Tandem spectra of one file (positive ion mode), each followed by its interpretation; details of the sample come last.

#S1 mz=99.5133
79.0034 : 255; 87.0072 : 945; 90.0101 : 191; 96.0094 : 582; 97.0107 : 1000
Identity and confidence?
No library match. No confident formula. tR 471 s.

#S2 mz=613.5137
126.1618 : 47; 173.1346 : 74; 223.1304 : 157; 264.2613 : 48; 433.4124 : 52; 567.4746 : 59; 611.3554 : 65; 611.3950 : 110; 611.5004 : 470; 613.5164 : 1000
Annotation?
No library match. No confident formula. Neutral losses: C2H6O to 567.4746. tR 710 s.

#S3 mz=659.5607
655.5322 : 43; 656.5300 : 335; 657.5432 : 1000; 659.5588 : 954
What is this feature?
Ion formula probably C42H75O5+. This scan alone may not settle the call. tR 806 s.

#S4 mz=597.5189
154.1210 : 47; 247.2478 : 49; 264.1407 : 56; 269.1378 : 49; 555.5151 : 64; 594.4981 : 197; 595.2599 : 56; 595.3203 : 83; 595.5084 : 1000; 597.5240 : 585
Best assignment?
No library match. Candidate ion formulas, none certain: C35H69N2O5+ (54% of fragment height). tR 828 s.

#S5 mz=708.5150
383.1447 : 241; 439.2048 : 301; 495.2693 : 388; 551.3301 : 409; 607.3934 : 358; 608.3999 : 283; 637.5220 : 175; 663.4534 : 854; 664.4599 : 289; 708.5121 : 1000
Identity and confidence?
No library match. Candidate ion formulas, none certain: C37H75NO9P+ (100% of fragment height). Neutral losses: C2H7N to 663.4534. tR 837 s.

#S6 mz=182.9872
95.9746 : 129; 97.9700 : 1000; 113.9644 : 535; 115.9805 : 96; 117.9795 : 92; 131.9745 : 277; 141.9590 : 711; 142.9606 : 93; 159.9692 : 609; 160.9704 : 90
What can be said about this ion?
Likely inorganic or metal-containing ion. (p = 0.80). tR 901 s.

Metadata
Acquired on: maXis
Sample metadata: method: reverse phase C18, ESI positive, maXis Impact HD; run type: blank
Project: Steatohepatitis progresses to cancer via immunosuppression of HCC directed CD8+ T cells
